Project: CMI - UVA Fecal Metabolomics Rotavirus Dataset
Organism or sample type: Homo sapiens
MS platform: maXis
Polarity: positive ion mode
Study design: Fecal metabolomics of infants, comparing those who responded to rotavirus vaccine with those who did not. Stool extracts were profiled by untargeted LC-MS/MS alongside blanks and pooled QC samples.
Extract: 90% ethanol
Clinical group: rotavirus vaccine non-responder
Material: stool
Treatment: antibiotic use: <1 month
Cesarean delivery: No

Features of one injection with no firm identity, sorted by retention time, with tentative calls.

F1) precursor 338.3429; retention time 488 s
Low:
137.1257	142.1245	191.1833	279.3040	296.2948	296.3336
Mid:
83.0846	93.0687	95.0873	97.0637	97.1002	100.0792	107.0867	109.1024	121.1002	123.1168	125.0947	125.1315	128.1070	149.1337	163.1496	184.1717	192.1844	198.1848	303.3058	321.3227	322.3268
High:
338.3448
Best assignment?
Ion formula C22H44NO+; adduct and structure open.

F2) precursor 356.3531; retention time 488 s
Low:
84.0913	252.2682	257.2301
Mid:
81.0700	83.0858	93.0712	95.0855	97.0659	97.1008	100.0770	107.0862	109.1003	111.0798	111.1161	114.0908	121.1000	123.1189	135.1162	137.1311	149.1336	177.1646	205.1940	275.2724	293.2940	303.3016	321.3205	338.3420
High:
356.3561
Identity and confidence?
Neutral losses: H2O to 338.3420. Low-mass fragments fit 107.0862 C8H11+, 97.1008 C7H13+, 95.0855 C7H11+, 83.0858 C6H11+, 81.0700 C6H9+.

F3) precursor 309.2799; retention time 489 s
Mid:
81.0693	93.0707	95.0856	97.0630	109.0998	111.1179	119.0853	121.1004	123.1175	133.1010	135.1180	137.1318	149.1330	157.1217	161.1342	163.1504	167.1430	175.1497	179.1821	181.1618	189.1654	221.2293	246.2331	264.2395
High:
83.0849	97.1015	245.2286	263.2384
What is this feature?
Ion formula C20H37O2+; adduct and structure open. Class: Fatty Acyls. (p = 1.00).
Peaks: 81.0693: C6H9+ | 83.0849: C6H11+ | 93.0707: C7H9+ | 95.0856: C7H11+ | 97.1015: C7H13+ | 111.1179: C8H15+ | 119.0853: C9H11+ | 121.1004: C9H13+ | 123.1175: C9H15+ | 133.1010: C10H13+ | 137.1318: C10H17+ | 149.1330: C11H17+ | 157.1217: C9H17O2+ | 167.1430: C11H19O+ | 263.2384: C18H31O+ loss of C2H6O

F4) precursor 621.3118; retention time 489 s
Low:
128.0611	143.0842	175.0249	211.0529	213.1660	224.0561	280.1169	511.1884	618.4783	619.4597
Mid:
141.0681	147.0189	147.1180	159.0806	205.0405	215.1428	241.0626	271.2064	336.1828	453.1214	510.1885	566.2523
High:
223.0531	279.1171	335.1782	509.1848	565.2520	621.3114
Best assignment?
Likely formula C33H50O7P2 ([M+H]+, ion C33H51O7P2+). Class: Benzene and substituted derivatives. (p = 0.89).
Possible structures for C33H50O7P2 [M+H]+ (probability): CC(C)(C)c1ccc(OP2OCC3(CO2)COP(=O)(Oc2ccc(C(C)(C)C)cc2C(C)(C)C)OC3)c(C(C)(C)C)c1, p=0.30 | CC(C)(C)c1ccc(OP2(=O)OCC3(CO2)COP(=O)(c2ccc(C(C)(C)C)cc2C(C)(C)C)OC3)c(C(C)(C)C)c1 (in silico), p=0.04 | other, p=0.66
Peaks: 141.0681: C4H14O3P+ | 159.0806: C11H11O+ | 211.0529: C10H12O3P+ | 215.1428: C15H19O+ | 223.0531: C11H12O3P+ | 241.0626: C11H14O4P+ | 271.2064: C19H27O+ | 279.1171: C22H15+ | 335.1782: C19H28O3P+ | 453.1214: C21H27O7P2+ | 509.1848: C25H35O7P2+ | 621.3114: precursor

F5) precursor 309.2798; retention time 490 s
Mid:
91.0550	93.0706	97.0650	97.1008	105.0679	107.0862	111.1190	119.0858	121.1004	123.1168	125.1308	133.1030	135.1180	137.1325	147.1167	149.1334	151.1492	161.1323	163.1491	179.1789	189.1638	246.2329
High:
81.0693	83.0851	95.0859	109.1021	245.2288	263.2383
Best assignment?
Ion formula C20H37O2+; adduct and structure open. Class: Fatty Acyls. (p = 1.00).
Peaks: 81.0693: C6H9+ | 83.0851: C6H11+ | 91.0550: C7H7+ | 93.0706: C7H9+ | 95.0859: C7H11+ | 97.0650: C6H9O+ | 97.1008: C7H13+ | 107.0862: C8H11+ | 109.1021: C8H13+ | 119.0858: C9H11+ | 121.1004: C9H13+ | 123.1168: C9H15+ | 135.1180: C10H15+ | 137.1325: C10H17+ | 147.1167: C11H15+ | 149.1334: C11H17+ | 151.1492: C11H19+ | 161.1323: C12H17+ | 163.1491: C12H19+ | 179.1789: C13H23+ | 263.2383: C18H31O+ loss of C2H6O

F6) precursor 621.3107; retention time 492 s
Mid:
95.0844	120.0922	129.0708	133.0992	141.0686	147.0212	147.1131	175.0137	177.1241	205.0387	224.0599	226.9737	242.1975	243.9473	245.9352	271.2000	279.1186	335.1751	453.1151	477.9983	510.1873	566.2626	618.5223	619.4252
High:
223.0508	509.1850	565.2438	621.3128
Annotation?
Ion formula C33H51O7P2+; adduct and structure open. A better scan would help confirm this.

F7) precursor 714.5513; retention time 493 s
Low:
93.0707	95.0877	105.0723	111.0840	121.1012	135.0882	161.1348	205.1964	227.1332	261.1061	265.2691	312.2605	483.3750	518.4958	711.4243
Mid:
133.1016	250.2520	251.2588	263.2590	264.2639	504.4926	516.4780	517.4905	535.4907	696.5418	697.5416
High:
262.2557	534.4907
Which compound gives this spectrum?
Ion formula C40H76NO9+; adduct and structure open. A better scan would help confirm this.

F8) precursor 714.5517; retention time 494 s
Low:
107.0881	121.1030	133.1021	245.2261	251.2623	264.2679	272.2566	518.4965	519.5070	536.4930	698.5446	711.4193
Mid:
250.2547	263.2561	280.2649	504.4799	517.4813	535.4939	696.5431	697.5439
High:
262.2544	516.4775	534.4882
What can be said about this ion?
A weak lead: HexCer 34:2;O3, C40H75NO9, [M+H]+. (p = 0.51).
Peaks: 133.1021: C10H13+ | 245.2261: C18H29+ | 262.2544: C18H32N+ | 264.2679: C18H34N+ | 280.2649: C18H34NO+ | 504.4799: C33H62NO2+ | 516.4775: C34H62NO2+ | 534.4882: C34H64NO3+ | 696.5431: C40H74NO8+ loss of H2O

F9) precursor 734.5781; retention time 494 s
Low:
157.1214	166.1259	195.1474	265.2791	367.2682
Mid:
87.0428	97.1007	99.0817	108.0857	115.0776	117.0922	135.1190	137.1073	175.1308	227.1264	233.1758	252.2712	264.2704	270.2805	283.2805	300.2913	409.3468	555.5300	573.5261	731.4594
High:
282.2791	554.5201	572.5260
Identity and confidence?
Likely the lipid HexCer 34:0;O4 (C40H79NO10, [M+H]+).

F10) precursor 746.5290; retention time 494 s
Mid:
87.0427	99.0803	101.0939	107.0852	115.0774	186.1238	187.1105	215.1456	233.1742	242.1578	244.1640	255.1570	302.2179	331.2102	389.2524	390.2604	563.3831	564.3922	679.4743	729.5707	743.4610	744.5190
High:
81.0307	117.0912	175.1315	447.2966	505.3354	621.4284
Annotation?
Low-mass fragments fit 117.0912 C6H13O2+, 107.0852 C8H11+.

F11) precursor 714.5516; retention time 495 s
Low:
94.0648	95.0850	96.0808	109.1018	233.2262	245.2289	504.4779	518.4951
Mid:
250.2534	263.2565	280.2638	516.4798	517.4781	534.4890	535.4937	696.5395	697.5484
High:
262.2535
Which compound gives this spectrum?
A weak lead: HexCer 34:2;O3, C40H75NO9, [M+H]+. (p = 0.52).
Peaks: 94.0648: C6H8N+ | 95.0850: C7H11+ | 96.0808: C6H10N+ | 109.1018: C8H13+ | 233.2262: C17H29+ | 250.2534: C17H32N+ | 262.2535: C18H32N+ | 280.2638: C18H34NO+ | 504.4779: C33H62NO2+ | 516.4798: C34H62NO2+ | 517.4781: C38H61+ | 518.4951: C34H64NO2+ | 534.4890: C34H64NO3+ | 696.5395: C40H74NO8+ loss of H2O | 697.5484: C40H75NO8+•

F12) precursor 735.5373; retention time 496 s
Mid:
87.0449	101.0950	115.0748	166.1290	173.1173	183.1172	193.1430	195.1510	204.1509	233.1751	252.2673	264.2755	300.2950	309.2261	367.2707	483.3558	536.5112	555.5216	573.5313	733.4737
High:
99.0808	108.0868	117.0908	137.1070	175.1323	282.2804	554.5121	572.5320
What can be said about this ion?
Low-mass fragments fit 137.1070 C8H13N2+, 99.0808 C6H11O+.

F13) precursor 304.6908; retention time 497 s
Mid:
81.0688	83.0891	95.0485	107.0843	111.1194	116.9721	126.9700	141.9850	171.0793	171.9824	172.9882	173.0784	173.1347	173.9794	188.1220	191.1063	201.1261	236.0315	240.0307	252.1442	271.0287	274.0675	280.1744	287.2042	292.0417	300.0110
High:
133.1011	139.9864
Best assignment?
Not annotated.

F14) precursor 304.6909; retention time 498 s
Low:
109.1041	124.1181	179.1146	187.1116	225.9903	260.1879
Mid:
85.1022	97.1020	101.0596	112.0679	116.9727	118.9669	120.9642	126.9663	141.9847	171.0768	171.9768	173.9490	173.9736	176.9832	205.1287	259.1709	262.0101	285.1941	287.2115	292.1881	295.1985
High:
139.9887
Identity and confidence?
Low-mass fragments fit 97.1020 C7H13+.

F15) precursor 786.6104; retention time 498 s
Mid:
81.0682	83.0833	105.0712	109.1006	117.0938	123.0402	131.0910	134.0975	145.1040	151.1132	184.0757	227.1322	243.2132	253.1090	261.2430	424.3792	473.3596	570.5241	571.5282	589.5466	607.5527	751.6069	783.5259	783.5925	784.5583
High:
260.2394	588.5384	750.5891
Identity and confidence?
Neutral losses: 2 H2O to 750.5891. Low-mass fragments fit 109.1006 C8H13+.

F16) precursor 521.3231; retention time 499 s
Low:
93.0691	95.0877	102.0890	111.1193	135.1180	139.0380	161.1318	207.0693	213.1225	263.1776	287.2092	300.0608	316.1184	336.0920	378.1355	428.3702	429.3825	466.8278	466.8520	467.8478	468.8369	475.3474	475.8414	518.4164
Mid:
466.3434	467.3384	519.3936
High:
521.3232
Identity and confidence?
Not annotated.

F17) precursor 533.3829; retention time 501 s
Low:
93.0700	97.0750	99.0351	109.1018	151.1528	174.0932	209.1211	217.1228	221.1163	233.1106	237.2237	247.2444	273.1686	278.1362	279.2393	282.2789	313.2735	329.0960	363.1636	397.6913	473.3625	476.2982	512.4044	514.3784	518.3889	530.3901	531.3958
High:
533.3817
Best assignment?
Neutral losses: C2H4O2 to 473.3625. Low-mass fragments fit 109.1018 C8H13+, 93.0700 C7H9+.

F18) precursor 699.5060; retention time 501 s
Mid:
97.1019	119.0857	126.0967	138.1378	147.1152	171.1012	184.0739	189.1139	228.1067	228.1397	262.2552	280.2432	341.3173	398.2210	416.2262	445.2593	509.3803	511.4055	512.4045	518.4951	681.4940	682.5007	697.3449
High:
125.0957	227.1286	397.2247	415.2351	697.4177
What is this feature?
Neutral losses: H2O to 681.4940. Low-mass fragments fit 119.0857 C9H11+, 97.1019 C7H13+.

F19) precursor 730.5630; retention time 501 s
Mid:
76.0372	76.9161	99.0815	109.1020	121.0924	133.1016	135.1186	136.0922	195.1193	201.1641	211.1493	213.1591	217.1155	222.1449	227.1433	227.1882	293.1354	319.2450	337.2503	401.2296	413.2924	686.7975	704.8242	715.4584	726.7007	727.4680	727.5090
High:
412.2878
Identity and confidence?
Low-mass fragments fit 133.1016 C10H13+, 109.1020 C8H13+.
